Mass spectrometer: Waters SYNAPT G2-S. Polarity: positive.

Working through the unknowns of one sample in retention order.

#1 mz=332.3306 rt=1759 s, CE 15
54.021|8, 58.067|9 [C3H8N+], 91.054|68 [C7H7+], 98.070|13,
127.838|9, 145.129|14, 154.059|9, 204.095|8,
215.130|10, 240.267|83 [C16H34N+ loss of C7H8], 251.963|9, 270.161|12,
270.240|9, 278.166|20, 298.276|18, 317.125|13,
332.326|100 [C23H42N+ precursor], 332.333|76 [C23H42N+ precursor]
Which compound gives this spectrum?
Tentatively Benzyl-dimethyl-tetradecylammonium, CCCCCCCCCCCCCC[N+](C)(C)Cc1ccccc1 or a related isomer (C23H42N, [M]+).
Ranked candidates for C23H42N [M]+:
Benzyl-dimethyl-tetradecylammonium, CCCCCCCCCCCCCC[N+](C)(C)Cc1ccccc1, p=0.62
other, p=0.38

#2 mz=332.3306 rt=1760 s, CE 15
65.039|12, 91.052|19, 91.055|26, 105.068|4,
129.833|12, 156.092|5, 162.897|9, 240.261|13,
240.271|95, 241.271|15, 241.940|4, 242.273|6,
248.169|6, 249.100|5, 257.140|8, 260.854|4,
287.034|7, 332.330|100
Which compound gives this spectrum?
Best ion formula, uncertain: C23H42N+.

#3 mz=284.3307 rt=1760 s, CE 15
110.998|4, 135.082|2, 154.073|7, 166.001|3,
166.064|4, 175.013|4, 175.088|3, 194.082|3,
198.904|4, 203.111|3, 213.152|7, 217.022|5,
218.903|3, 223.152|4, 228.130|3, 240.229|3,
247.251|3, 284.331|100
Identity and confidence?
Not annotated.

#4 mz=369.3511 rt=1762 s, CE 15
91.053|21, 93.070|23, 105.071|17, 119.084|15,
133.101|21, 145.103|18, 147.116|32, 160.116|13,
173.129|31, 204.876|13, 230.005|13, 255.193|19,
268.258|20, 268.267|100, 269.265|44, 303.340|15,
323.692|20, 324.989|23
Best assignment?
Low-mass fragments fit 93.070 C7H9+.

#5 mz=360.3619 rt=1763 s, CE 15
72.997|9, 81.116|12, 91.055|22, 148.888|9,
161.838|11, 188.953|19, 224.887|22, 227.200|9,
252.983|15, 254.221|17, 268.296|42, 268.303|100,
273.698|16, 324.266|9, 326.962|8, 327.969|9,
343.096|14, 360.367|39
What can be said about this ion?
Best ion formula, uncertain: C25H46N+. Much of the strong signal is not assigned to this ion.

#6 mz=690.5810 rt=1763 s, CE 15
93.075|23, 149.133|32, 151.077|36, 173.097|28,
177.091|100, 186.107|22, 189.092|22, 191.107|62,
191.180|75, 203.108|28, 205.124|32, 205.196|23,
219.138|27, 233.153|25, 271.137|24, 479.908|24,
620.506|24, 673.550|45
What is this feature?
Losses from the precursor: NH3 to 673.550. Low-mass fragments fit 149.133 C11H17+.

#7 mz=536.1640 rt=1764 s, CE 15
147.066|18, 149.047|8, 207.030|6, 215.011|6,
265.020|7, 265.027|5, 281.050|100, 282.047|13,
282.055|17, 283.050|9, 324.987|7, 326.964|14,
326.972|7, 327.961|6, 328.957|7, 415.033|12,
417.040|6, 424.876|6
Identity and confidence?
Likely siloxane background ion. A better scan would help confirm this.

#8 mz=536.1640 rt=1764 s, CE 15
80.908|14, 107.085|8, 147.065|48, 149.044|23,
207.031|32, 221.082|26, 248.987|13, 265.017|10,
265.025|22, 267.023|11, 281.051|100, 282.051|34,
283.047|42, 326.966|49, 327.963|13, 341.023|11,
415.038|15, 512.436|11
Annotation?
Likely siloxane background ion. A better scan would help confirm this.

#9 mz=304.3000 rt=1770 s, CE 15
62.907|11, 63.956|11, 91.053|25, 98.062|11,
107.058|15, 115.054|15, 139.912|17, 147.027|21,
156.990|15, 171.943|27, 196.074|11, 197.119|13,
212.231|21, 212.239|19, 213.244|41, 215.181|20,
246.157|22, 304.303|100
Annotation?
Best ion formula, uncertain: C21H38N+.

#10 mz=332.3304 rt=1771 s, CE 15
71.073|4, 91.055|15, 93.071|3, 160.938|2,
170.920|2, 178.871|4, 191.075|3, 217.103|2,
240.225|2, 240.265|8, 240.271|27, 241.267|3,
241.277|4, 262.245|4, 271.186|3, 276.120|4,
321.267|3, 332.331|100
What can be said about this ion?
Best ion formula, uncertain: C23H42N+.

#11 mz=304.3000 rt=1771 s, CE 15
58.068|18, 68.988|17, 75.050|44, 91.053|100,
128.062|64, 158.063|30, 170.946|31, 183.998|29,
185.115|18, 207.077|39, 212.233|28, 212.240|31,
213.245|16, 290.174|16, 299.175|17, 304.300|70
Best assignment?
Benzododecinium, CCCCCCCCCCCC[N+](C)(C)Cc1ccccc1 or a close isomer (C21H38N, [M]+). Much of the strong signal is not assigned to this ion.

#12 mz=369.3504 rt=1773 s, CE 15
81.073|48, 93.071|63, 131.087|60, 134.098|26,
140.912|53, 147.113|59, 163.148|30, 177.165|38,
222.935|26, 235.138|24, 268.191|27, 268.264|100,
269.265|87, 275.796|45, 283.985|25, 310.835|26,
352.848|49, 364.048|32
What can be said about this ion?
Low-mass fragments fit 163.148 C12H19+, 93.071 C7H9+.

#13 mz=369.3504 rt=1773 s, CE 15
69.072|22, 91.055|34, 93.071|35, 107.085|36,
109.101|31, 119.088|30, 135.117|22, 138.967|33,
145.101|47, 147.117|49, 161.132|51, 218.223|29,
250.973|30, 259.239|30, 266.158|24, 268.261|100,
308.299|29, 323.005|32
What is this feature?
Best ion formula, uncertain: C27H45+. The call may need more than this one scan. Much of the strong signal is not assigned to this ion.

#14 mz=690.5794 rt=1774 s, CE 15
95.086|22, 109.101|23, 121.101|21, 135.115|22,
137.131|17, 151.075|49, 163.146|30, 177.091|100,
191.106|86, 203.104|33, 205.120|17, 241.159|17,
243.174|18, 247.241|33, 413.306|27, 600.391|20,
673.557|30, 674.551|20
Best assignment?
Low-mass fragments fit 121.101 C9H13+, 95.086 C7H11+. Formula candidates: C46H76NO3+ (96% of fragment height).

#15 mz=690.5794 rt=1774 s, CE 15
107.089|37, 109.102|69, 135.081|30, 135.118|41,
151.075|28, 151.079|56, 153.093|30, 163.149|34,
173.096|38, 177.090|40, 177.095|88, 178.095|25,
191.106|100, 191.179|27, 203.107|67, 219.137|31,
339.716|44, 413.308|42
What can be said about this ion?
Low-mass fragments fit 163.149 C12H19+, 135.118 C10H15+, 109.102 C8H13+.
